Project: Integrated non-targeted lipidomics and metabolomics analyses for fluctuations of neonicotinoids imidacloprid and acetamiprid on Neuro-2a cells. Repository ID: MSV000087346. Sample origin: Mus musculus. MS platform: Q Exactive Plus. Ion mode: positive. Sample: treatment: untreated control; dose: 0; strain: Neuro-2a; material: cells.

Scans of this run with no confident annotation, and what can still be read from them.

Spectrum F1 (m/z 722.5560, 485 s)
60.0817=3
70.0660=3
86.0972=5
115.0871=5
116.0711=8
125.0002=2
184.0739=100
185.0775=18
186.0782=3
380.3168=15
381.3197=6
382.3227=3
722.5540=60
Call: Low-mass fragments fit 116.0711 C5H10NO2+, 115.0871 C5H11N2O+, 86.0972 C5H12N+.

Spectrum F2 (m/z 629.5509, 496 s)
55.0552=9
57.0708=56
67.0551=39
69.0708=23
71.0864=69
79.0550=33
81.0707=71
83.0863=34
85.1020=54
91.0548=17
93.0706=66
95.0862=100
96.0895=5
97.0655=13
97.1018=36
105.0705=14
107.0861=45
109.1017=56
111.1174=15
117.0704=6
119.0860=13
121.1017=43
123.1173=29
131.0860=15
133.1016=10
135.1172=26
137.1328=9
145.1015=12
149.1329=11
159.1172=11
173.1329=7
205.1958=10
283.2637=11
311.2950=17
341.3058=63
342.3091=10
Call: Tentative composition C41H73O4+. Estimated probability 0.74.
Assigned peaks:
- m/z 341.3058 C21H41O3+
- m/z 311.2950 C20H39O2+
- m/z 283.2637 C18H35O2+
- m/z 205.1958 C15H25+
- m/z 173.1329 C13H17+
- m/z 159.1172 C12H15+
- m/z 149.1329 C11H17+
- m/z 145.1015 C11H13+
- m/z 137.1328 C10H17+
- m/z 135.1172 C10H15+
- m/z 133.1016 C10H13+
- m/z 131.0860 C10H11+
- m/z 121.1017 C9H13+
- m/z 119.0860 C9H11+
- m/z 117.0704 C9H9+
- m/z 111.1174 C8H15+
- m/z 109.1017 C8H13+
- m/z 107.0861 C8H11+
- m/z 105.0705 C8H9+
- m/z 97.1018 C7H13+
- m/z 97.0655 C6H9O+
- m/z 95.0862 C7H11+
- m/z 93.0706 C7H9+
- m/z 91.0548 C7H7+
- m/z 85.1020 C6H13+
- m/z 83.0863 C6H11+
- m/z 81.0707 C6H9+
- m/z 79.0550 C6H7+
- m/z 71.0864 C5H11+
- m/z 69.0708 C5H9+
- m/z 67.0551 C5H7+
- m/z 57.0708 C4H9+
- m/z 55.0552 C4H7+

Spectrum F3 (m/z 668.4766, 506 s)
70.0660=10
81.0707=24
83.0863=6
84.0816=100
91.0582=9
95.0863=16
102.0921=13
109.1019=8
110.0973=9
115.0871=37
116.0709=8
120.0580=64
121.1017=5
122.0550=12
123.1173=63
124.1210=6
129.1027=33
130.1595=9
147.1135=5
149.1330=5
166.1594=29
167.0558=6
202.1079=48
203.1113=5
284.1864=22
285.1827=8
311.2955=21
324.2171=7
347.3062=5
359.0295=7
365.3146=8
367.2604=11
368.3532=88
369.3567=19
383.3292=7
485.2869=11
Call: Low-mass fragments fit 166.1594 C11H20N+, 149.1330 C11H17+, 147.1135 C6H15N2O2+, 130.1595 C8H20N+, 129.1027 C6H13N2O+, 121.1017 C9H13+, 116.0709 C5H10NO2+, 115.0871 C5H11N2O+, 110.0973 C7H12N+, 109.1019 C8H13+, 102.0921 C5H12NO+, 95.0863 C7H11+, 84.0816 C5H10N+, 83.0863 C6H11+, 81.0707 C6H9+, 70.0660 C4H8N+. Often a marker: 84.0816 (lysine or pipecolate immonium); isomers are possible.

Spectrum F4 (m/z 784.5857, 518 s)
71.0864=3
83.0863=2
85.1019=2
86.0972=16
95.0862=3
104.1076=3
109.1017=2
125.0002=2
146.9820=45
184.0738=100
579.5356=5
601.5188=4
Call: Tentative composition C42H84NNaO8P+. This scan alone may not settle the call. Estimated probability 0.78.
Assigned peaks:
- m/z 146.9820 C2H5NaO4P+
- m/z 86.0972 C5H12N+

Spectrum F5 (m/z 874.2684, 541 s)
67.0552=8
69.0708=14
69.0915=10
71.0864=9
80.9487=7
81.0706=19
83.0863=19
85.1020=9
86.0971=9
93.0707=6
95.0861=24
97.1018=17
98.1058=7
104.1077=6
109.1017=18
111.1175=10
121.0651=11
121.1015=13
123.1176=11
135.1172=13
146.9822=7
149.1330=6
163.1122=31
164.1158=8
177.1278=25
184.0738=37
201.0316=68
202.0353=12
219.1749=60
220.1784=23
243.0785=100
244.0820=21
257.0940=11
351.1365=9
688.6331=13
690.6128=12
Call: Low-mass fragments fit 149.1330 C11H17+, 135.1172 C10H15+, 121.1015 C9H13+, 111.1175 C8H15+, 109.1017 C8H13+, 104.1077 C5H14NO+, 97.1018 C7H13+, 95.0861 C7H11+, 93.0707 C7H9+, 86.0971 C5H12N+, 85.1020 C6H13+, 83.0863 C6H11+, 81.0706 C6H9+, 71.0864 C5H11+, 69.0708 C5H9+, 67.0552 C5H7+.

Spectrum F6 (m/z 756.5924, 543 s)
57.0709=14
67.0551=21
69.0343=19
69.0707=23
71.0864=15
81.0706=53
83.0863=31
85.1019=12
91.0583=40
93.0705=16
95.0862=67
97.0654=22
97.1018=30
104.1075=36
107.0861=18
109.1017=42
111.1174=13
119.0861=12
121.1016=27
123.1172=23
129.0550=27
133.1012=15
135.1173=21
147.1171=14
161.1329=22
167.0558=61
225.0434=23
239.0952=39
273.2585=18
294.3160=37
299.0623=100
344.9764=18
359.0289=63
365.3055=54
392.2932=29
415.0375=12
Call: Tentative composition C43H83NO7P+. Estimated probability 0.85.
Assigned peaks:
- m/z 392.2932 C20H43NO4P+
- m/z 365.3055 C23H41O3+
- m/z 294.3160 C20H40N+
- m/z 273.2585 C20H33+
- m/z 239.0952 C15H13NO2+•
- m/z 161.1329 C12H17+
- m/z 147.1171 C11H15+
- m/z 135.1173 C10H15+
- m/z 133.1012 C10H13+
- m/z 129.0550 C6H9O3+
- m/z 121.1016 C9H13+
- m/z 119.0861 C9H11+
- m/z 111.1174 C8H15+
- m/z 109.1017 C8H13+
- m/z 107.0861 C8H11+
- m/z 104.1075 C5H14NO+
- m/z 97.1018 C7H13+
- m/z 97.0654 C6H9O+
- m/z 95.0862 C7H11+
- m/z 93.0705 C7H9+
- m/z 85.1019 C6H13+
- m/z 83.0863 C6H11+
- m/z 81.0706 C6H9+
- m/z 71.0864 C5H11+
- m/z 69.0707 C5H9+
- m/z 69.0343 C4H5O+
- m/z 67.0551 C5H7+
- m/z 57.0709 C4H9+

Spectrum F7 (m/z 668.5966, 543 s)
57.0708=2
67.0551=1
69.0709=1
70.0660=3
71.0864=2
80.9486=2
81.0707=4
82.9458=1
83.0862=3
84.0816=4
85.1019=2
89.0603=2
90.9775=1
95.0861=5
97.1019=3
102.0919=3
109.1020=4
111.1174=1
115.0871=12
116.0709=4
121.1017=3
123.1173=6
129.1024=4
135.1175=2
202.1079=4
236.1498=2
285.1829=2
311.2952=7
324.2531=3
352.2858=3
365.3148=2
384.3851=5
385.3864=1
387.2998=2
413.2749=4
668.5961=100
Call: Low-mass fragments fit 135.1175 C10H15+, 121.1017 C9H13+, 116.0709 C5H10NO2+, 115.0871 C5H11N2O+, 111.1174 C8H15+, 109.1020 C8H13+, 102.0919 C5H12NO+, 97.1019 C7H13+, 95.0861 C7H11+, 89.0603 C4H9O2+, 85.1019 C6H13+, 84.0816 C5H10N+, 83.0862 C6H11+, 81.0707 C6H9+, 71.0864 C5H11+, 70.0660 C4H8N+, 69.0709 C5H9+, 67.0551 C5H7+, 57.0708 C4H9+. Often a marker: 84.0816 (lysine or pipecolate immonium), 70.0660 (proline immonium); isomers are possible.

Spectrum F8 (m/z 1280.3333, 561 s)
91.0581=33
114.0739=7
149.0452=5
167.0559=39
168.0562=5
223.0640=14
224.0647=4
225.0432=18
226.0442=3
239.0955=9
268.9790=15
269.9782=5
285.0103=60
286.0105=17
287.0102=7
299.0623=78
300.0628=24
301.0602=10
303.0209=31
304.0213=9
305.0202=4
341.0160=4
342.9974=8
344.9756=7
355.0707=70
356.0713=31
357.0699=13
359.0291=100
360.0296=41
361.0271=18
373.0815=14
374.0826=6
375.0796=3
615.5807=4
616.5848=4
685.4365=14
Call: Reads as siloxane background ion. Estimated probability 0.95.
